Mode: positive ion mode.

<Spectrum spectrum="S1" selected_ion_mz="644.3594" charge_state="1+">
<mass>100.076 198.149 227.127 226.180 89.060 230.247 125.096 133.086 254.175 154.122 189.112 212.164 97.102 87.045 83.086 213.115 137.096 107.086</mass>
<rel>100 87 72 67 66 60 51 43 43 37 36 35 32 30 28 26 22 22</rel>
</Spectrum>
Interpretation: Small ions: 137.096 C9H13O+, 125.096 C8H13O+, 107.086 C8H11+, 100.076 C5H10NO+, 97.102 C7H13+, 89.060 C4H9O2+, 87.045 C4H7O2+, 83.086 C6H11+. Often a marker: 89.060 (polyethylene glycol unit); isomers are possible. RT 290 s.

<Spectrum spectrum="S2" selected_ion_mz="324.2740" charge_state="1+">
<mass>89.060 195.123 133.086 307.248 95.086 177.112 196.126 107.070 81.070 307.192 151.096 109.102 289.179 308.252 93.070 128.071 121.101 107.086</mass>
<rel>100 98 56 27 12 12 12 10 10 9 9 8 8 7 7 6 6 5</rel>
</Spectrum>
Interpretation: Losses from the precursor: NH3 to 307.248. Tentatively CCCCCCCCOCCOCCOCCOCCO (C16H34O5, [M+NH4]+). Likely class: Organooxygen compounds. RT 288 s.
Candidates for C16H34O5 [M+NH4]+, with the chance of each: CCCCCCCCOCCOCCOCCOCCO 0.62; none of these 0.38

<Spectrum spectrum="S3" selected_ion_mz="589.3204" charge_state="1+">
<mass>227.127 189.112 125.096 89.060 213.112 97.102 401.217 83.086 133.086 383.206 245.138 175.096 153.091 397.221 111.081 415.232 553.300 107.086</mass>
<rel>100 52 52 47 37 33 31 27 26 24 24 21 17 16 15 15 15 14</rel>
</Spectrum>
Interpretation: Losses from the precursor: 2 H2O to 553.300. Ion formula probably C29H49O12+. RT 290 s.

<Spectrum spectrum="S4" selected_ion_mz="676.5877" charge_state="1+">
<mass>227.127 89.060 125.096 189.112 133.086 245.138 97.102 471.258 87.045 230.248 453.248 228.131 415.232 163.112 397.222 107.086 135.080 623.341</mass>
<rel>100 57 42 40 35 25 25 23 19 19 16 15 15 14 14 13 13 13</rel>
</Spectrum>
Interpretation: Small ions: 125.096 C8H13O+, 107.086 C8H11+, 97.102 C7H13+, 89.060 C4H9O2+, 87.045 C4H7O2+. Often a marker: 89.060 (polyethylene glycol unit); isomers are possible. RT 292 s.

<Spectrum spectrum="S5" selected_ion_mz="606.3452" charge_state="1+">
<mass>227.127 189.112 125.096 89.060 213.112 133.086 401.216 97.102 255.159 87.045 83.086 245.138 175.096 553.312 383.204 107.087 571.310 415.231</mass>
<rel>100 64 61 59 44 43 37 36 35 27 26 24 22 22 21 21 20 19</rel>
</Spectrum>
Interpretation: Losses from the precursor: H2O + NH3 to 571.310. Ion formula probably C29H52NO12+. A better scan would help confirm this. RT 291 s.

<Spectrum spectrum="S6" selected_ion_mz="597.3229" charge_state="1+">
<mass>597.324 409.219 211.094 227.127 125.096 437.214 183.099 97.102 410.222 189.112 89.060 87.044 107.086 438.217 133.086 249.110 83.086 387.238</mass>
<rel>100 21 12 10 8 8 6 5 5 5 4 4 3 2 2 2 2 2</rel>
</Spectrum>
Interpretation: Ion formula probably C29H50NaO11+. RT 289 s.

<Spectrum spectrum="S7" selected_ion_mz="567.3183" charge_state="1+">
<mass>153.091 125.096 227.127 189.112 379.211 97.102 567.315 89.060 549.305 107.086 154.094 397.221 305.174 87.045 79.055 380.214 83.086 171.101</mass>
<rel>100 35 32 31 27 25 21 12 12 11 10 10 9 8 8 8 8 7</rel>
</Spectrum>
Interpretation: Small ions: 125.096 C8H13O+, 107.086 C8H11+, 97.102 C7H13+, 89.060 C4H9O2+, 87.045 C4H7O2+, 83.086 C6H11+, 79.055 C6H7+. Formula candidates: C30H47O10+ (score 0.61, explains 92%). RT 293 s.

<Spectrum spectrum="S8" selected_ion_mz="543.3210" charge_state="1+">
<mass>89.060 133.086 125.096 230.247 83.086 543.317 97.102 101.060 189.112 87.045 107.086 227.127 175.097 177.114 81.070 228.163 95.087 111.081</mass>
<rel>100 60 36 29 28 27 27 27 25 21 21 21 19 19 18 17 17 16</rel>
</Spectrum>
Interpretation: Small ions: 125.096 C8H13O+, 107.086 C8H11+, 101.060 C5H9O2+, 97.102 C7H13+, 89.060 C4H9O2+, 87.045 C4H7O2+, 83.086 C6H11+, 81.070 C6H9+. Often a marker: 89.060 (polyethylene glycol unit); isomers are possible. RT 291 s.

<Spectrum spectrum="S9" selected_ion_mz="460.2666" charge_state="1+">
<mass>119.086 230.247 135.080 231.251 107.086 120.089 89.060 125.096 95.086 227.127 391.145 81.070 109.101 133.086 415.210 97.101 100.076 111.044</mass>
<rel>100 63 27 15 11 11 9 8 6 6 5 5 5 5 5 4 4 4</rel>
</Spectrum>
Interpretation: Small ions: 119.086 C9H11+, 107.086 C8H11+, 95.086 C7H11+, 89.060 C4H9O2+, 81.070 C6H9+. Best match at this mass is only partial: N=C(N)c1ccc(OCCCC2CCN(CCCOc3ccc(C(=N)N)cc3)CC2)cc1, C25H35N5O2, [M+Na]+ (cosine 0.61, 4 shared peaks). RT 295 s.

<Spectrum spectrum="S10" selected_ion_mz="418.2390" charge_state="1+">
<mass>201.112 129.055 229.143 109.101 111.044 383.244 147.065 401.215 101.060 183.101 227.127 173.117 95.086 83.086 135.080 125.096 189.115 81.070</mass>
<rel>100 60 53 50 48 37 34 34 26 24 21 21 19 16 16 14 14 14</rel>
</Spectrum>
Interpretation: Small ions: 135.080 C9H11O+, 129.055 C6H9O3+, 125.096 C8H13O+, 111.044 C6H7O2+, 109.101 C8H13+, 101.060 C5H9O2+, 95.086 C7H11+, 83.086 C6H11+. Formula candidates: C18H37NNaO8+ (score 0.10, explains 91%). RT 288 s.

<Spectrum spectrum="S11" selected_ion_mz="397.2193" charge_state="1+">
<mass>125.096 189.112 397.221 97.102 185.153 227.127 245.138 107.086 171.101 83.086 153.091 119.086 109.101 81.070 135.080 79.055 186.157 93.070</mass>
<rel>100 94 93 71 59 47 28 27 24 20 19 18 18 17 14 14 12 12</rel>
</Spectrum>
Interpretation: Small ions: 125.096 C8H13O+, 119.086 C9H11+, 109.101 C8H13+, 107.086 C8H11+, 97.102 C7H13+, 83.086 C6H11+, 81.070 C6H9+, 79.055 C6H7+. Formula candidates: C19H34NaO7+ (score 0.21, explains 91%). RT 293 s.

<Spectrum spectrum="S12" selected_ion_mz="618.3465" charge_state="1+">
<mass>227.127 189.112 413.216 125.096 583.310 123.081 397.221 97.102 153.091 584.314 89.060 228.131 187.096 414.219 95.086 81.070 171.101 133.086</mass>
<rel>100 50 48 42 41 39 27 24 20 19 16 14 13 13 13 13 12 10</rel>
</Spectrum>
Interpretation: Losses from the precursor: H2O + NH3 to 583.310. Ion formula probably C30H52NO12+. This ion alone may not settle the call. RT 289 s.

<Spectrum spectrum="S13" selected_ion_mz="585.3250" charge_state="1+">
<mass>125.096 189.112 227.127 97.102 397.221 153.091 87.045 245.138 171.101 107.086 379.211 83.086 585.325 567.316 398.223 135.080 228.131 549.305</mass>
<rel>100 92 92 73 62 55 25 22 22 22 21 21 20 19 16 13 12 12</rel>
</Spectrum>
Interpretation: Losses from the precursor: H2O to 567.316, 2 H2O to 549.305. Ion formula probably C30H49O11+. RT 293 s.

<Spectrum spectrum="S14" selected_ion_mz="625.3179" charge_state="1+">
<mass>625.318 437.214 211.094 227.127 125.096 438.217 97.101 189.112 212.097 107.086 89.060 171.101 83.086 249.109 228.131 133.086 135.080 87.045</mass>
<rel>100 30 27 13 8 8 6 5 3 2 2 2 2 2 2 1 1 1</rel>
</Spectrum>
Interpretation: Ion formula probably C30H50NaO12+. RT 295 s.

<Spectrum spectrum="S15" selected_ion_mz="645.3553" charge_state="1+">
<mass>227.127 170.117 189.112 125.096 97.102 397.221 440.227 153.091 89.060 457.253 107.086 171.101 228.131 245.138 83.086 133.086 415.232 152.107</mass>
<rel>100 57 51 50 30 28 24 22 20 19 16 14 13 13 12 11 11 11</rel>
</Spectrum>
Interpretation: Small ions: 125.096 C8H13O+, 107.086 C8H11+, 97.102 C7H13+, 89.060 C4H9O2+, 83.086 C6H11+. Often a marker: 89.060 (polyethylene glycol unit); isomers are possible. RT 286 s.

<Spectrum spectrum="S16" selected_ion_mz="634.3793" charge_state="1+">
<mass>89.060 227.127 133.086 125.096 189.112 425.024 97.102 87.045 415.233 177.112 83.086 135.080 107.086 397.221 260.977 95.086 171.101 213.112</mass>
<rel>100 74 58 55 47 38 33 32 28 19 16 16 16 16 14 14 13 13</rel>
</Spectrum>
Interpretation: Ion C31H56NO12+, likely [M+NH4]+ of C31H52O12; structure open. A better scan would help confirm this. RT 287 s.

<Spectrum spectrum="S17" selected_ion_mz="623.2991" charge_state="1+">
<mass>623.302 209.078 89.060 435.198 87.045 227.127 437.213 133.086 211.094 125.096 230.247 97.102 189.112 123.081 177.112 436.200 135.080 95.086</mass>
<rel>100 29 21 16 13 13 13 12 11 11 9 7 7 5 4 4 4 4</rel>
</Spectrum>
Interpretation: Small ions: 125.096 C8H13O+, 123.081 C8H11O+, 97.102 C7H13+, 95.086 C7H11+, 89.060 C4H9O2+, 87.045 C4H7O2+. Often a marker: 89.060 (polyethylene glycol unit); isomers are possible. RT 289 s.

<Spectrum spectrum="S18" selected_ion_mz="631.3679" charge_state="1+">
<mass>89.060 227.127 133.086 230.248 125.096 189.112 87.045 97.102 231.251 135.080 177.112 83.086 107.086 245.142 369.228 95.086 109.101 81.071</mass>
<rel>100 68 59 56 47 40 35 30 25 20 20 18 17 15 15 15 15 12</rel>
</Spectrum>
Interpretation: Small ions: 125.096 C8H13O+, 109.101 C8H13+, 107.086 C8H11+, 97.102 C7H13+, 95.086 C7H11+, 89.060 C4H9O2+, 87.045 C4H7O2+, 83.086 C6H11+. Often a marker: 89.060 (polyethylene glycol unit); isomers are possible. RT 291 s.

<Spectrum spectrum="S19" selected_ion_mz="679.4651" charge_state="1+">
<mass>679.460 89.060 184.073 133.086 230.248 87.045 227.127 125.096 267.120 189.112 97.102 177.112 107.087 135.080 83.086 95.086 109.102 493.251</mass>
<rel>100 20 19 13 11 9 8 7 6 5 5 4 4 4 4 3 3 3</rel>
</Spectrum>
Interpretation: Small ions: 125.096 C8H13O+, 109.102 C8H13+, 97.102 C7H13+, 95.086 C7H11+, 89.060 C4H9O2+, 87.045 C4H7O2+, 83.086 C6H11+. Often a marker: 89.060 (polyethylene glycol unit); isomers are possible. RT 292 s.

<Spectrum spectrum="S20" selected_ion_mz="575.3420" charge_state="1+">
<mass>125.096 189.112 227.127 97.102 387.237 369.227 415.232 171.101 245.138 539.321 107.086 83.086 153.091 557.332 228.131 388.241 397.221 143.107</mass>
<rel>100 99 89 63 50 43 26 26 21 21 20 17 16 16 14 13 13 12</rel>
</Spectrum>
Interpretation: Losses from the precursor: H2O to 557.332, 2 H2O to 539.321. Ion formula probably C29H51O11+. RT 289 s.

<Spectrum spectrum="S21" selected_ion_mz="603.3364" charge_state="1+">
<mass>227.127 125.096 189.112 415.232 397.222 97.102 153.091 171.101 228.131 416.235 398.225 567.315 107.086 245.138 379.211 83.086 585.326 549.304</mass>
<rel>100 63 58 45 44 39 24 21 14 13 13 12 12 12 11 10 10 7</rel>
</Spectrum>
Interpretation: Losses from the precursor: 2 H2O to 567.315. Ion formula probably C30H51O12+. RT 293 s.

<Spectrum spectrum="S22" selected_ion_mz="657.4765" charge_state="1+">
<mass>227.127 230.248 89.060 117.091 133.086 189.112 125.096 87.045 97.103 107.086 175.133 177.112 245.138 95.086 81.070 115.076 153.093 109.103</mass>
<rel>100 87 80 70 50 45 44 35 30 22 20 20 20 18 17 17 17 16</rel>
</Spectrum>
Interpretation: Ion formula probably C33H69O12+. This ion alone may not settle the call. RT 291 s.

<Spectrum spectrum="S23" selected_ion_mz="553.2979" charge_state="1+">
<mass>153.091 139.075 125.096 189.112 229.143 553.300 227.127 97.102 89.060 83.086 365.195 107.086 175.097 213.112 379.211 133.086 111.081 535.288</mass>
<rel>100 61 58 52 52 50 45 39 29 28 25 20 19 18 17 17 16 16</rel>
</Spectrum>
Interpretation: Losses from the precursor: H2O to 535.288. Small ions: 125.096 C8H13O+, 111.081 C7H11O+, 107.086 C8H11+, 97.102 C7H13+, 89.060 C4H9O2+, 83.086 C6H11+. Often a marker: 89.060 (polyethylene glycol unit); isomers are possible. Formula candidates: C29H45O10+ (score 0.57, explains 100%); C27H46NaO10+ (score 0.13, explains 100%). RT 287 s.

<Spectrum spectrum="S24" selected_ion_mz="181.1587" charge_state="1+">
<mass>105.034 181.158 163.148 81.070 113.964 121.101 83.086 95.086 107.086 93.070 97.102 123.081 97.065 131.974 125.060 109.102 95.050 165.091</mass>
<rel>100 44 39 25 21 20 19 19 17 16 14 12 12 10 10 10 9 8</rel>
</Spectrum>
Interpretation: Losses from the precursor: H2O to 163.148. Composition C12H21O+; not identified further. Possibly formed in the source. RT 292 s.

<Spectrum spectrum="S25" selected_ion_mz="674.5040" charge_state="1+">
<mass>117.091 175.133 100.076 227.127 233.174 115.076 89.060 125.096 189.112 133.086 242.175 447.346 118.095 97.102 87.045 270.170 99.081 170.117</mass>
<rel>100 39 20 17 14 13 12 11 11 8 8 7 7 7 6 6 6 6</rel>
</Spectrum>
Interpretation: Tentatively PPG (11), CC(O)COC(C)COC(C)COC(C)COC(C)COC(C)COC(C)COC(C)COC(C)COC(C)COC(C)CO (C33H68O12, [M+NH4]+). Likely class: Organooxygen compounds. A better scan would help confirm this. RT 288 s.
Candidates for C33H68O12 [M+NH4]+, with the chance of each: PPG (11), CC(O)COC(C)COC(C)COC(C)COC(C)COC(C)COC(C)COC(C)COC(C)COC(C)COC(C)CO 0.64; none of these 0.36

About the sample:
Source given for the study: environmental samples
Instrument: Q Exactive
Material: surface swab
Setting: roommates apartment
Extract: 50% ethanol swab
Data set: MS Human Habitat Group 4
